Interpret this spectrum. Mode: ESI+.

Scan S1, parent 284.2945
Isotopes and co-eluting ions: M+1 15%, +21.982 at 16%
53.9830;81|54.0084;92|57.0707;158 = C4H9+|72.0450;193 = C3H6NO+|100.0760;89 = C5H10NO+|160.0551;94|284.2949;10000 = C18H38NO+ (precursor)
Annotation: Likely formula C18H37NO ([M+H]+, ion C18H38NO+). Confidence 0.70. Observed at 2.5 min.
Structure candidates for C18H37NO [M+H]+, most likely first: 1-deoxy-3-dehydrosphinganine, CCCCCCCCCCCCCCCC(=O)C(C)N (0.07); N-hexadecylacetamide, CCCCCCCCCCCCCCCCNC(C)=O (0.04); something else (0.89)

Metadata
Organism: Homo sapiens
Mass spectrometer: Thermo Q Exactive HF hybrid Orbitrap
Study design: Pancreatic cancer cells were treated with the glutamine antagonist DON or vehicle to test how broad glutamine antagonism affects metabolism. Lipidomics of treated cells examined changes in membrane lipids.
Preparation in this study: Lipid extraction (Vorkas method), dried and resolubilized in isopropanol:acetonitrile:water; UPLC-MS/MS on CSH-C18 column, Q Exactive HF, polarity switching, data-dependent Top 10; LipidBlast search.
Treatment: DON (6-diazo-5-oxo-L-norleucine)
Material: cultured PDAC cells
Run details: chromatography: HILIC; WatersTM CSH-C18 (2.1 x100 mm, 1.7 μm)
Title: Targeting Pancreatic Cancer Metabolic Dependencies through Glutamine Antagonism (Lipidomics-human)
Repository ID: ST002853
